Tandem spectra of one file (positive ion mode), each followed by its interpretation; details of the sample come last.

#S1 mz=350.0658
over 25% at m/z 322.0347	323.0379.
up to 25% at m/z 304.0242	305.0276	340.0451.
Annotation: Losses from the precursor: C2H4 to 322.0347, C2H6O to 304.0242. RT = 51.2 min

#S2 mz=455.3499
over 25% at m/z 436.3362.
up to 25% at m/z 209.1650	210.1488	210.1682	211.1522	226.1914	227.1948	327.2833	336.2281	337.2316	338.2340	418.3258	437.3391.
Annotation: Ion formula probably C24H45N4O4+. The selected precursor is its M+2 isotope peak. RT = 52.3 min

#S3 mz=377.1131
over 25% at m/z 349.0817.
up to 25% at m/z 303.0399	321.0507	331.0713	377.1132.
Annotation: Losses from the precursor: C2H4 to 349.0817, C2H6O to 331.0713, C4H8 to 321.0507. Formula candidates: C21H17N2O5+ 0.46. RT = 51.8 min

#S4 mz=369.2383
over 25% at m/z 337.2121 [C18H29N2O4+ loss of CH4O]	351.0693.
up to 25% at m/z 210.1490 [C12H20NO2+]	227.1756 [C12H23N2O2+]	228.1595 [C12H22NO3+]	242.1752 [C13H24NO3+]	350.0660.
Annotation: Ion formula probably C19H33N2O5+. Estimated probability 0.61. RT = 51.5 min

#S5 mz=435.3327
over 25% at m/z 209.1650 [C12H21N2O+]	226.1914 [C12H24N3O+]	336.2280 [C18H30N3O3+ loss of C6H13N]	417.3225 [C24H41N4O2+ loss of H2O].
up to 25% at m/z 182.1540 [C11H20NO+]	210.1489 [C12H20NO2+]	228.1595 [C12H22NO3+]	308.2697	309.2537	335.2444 [C18H31N4O2+].
Annotation: Ion formula probably C24H43N4O3+. Possibly formed in the source. Estimated probability 0.65. RT = 51.8 min

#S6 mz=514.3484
over 25% at m/z 259.2018 [C13H27N2O3+]	337.2124 [C18H29N2O4+]	369.2386 [C19H33N2O5+]	482.3229 [C25H44N3O6+ loss of CH4O]	496.3383 [C26H46N3O6+ loss of H2O].
up to 25% at m/z 206.1178	210.1490 [C12H20NO2+]	224.1283	227.1754	228.1596	242.1753 [C13H24NO3+]	256.1546 [C13H22NO4+]	354.2754 [C19H36N3O3+]	355.2593 [C19H35N2O4+]	368.2547	425.0644.
Annotation: Tentatively COC(=O)CCCCCNC(=O)CCCCCNC(=O)CCCCCNC(=O)CCCCC(=O)OC or a related isomer (C26H47N3O7, [M+H]+). Estimated probability 0.52. RT = 51.6 min.
Ranked candidates for C26H47N3O7 [M+H]+: COC(=O)CCCCCNC(=O)CCCCCNC(=O)CCCCCNC(=O)CCCCC(=O)OC (40%) | other (60%)

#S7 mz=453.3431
over 25% at m/z 435.3356 [C24H43N4O3+ loss of H2O].
up to 25% at m/z 209.1662 [C12H21N2O+]	210.1501 [C12H20NO2+]	226.1927	326.2822	336.2301	343.3088	417.3252 [C24H41N4O2+ loss of 2 H2O]	436.3392	453.3463 [C24H45N4O4+ (precursor)].
Annotation: [M+H]+ of C24H44N4O4; best candidate, uncertain: O=C1CCCCC(=O)NCCCCCCNC(=O)CCCCC(=O)NCCCCCCN1. Estimated probability 0.65. RT = 51.3 min.
Ranked candidates for C24H44N4O4 [M+H]+: O=C1CCCCC(=O)NCCCCCCNC(=O)CCCCC(=O)NCCCCCCN1 (65%) | O=C1CCCCCNC(=O)CCCCCNC(=O)CCCCCNC(=O)CCCCCN1 (8%) | other (27%)

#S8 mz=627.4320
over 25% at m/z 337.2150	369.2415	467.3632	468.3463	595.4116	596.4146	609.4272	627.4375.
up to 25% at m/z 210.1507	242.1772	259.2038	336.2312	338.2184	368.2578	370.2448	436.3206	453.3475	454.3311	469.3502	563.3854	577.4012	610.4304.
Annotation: Ion C32H59N4O8+, likely [M+H]+ of C32H58N4O8; structure open. RT = 52.1 min

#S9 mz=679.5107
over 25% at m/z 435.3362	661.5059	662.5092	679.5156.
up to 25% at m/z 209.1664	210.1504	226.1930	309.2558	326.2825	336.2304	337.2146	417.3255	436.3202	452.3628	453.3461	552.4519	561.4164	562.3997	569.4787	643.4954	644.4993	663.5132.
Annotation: Ion C36H67N6O6+, likely [M+H]+ of C36H66N6O6; structure open. RT = 51.7 min

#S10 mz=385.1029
over 25% at m/z 368.0766 [C19H14NO7+ loss of NH3].
up to 25% at m/z 175.0026	210.0789	234.1780	243.1789	277.0038	304.0235	313.0971	314.0804	334.7272	335.2290	350.0664 [C19H12NO6+ loss of H2O + NH3]	353.2071	356.0554	357.0585	357.0875	367.0919 [C19H15N2O6+ loss of H2O]	367.2212.
Annotation: Ion formula probably C19H17N2O7+. Estimated probability 0.61. RT = 52.3 min.
Ranked candidates for C19H16N2O7 [M+H]+: NC(=O)C1=C(O)C2(O)C(=O)c3c(cc4cccc(O)c4c3O)CC2C(N)C1=O (48%) | other (52%)

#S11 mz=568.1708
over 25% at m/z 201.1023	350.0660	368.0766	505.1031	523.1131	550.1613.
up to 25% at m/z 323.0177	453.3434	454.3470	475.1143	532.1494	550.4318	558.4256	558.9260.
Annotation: Losses from the precursor: H2O to 550.1613, C2H7N to 523.1131. Formula candidates: C31H26N3O8+ 0.29. RT = 51.1 min

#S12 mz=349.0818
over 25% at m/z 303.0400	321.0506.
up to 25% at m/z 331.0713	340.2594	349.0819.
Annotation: Losses from the precursor: H2O to 331.0713, C2H4 to 321.0506, C2H6O to 303.0400. Formula candidates: C19H13N2O5+ 0.64; C17H18O6P+ 0.20. The first would be C19H12N2O5 as [M+H]+. If C19H13N2O5+: assigned ions: 331.0713 C19H11N2O4+, 321.0506 C17H9N2O5+. RT = 52.0 min

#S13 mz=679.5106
over 25% at m/z 435.3342 [C24H43N4O3+]	661.5028 [C36H65N6O5+ loss of H2O]	662.5060	679.5126 [C36H67N6O6+ (precursor)].
up to 25% at m/z 209.1654 [C12H21N2O+]	210.1494	226.1920	326.2810 [C18H36N3O2+]	336.2289 [C18H30N3O3+]	337.2131	417.3236	436.3183 [C24H42N3O4+]	436.3361	452.3608 [C24H46N5O3+]	453.3440 [C24H45N4O4+]	552.4495	562.3972 [C30H52N5O5+]	563.4016	569.4762	643.4926 [C36H63N6O4+ loss of 2 H2O]	644.4964	663.5103.
Annotation: Ion C36H67N6O6+, likely [M+H]+ of C36H66N6O6; structure open. Estimated probability 0.75. RT = 52.2 min.
Ranked candidates for C36H66N6O6 [M+H]+: O=C1CCCCC(=O)NCCCCCCNC(=O)CCCCC(=O)NCCCCCCNC(=O)CCCCC(=O)NCCCCCCN1 (17%) | other (83%)

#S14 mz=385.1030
over 25% at m/z 368.0766 [C19H14NO7+ loss of NH3].
up to 25% at m/z 175.0026	210.0788	234.1778	238.0497	243.1787	277.0033	313.0970	314.0816	334.7277	335.2287	350.0658 [C19H12NO6+ loss of H2O + NH3]	353.2073	356.0555	357.0594	357.0877	367.0917 [C19H15N2O6+ loss of H2O]	367.2223	368.2544.
Annotation: Ion formula probably C19H17N2O7+. Estimated probability 0.61. RT = 51.2 min.
Ranked candidates for C19H16N2O7 [M+H]+: NC(=O)C1=C(O)C2(O)C(=O)c3c(cc4cccc(O)c4c3O)CC2C(N)C1=O (48%) | other (52%)

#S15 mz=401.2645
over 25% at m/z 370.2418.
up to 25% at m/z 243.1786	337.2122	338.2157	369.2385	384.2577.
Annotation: Ion formula probably C20H37N2O6+. Some main peaks are unassigned, so the spectrum may be mixed. RT = 51.3 min

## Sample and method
Source given for the study: environmental samples
Mass spectrometer: LTQ Orbitrap Velos Pro
Study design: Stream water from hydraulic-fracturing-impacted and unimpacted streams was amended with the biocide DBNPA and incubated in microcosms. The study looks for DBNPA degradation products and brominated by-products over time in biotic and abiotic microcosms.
Run details: microcosm type: biotic; time: day 7; treatment: DBNPA biocide; material: stream water; setting: East Elk stream; health: hydraulic fracturing unimpacted
Study: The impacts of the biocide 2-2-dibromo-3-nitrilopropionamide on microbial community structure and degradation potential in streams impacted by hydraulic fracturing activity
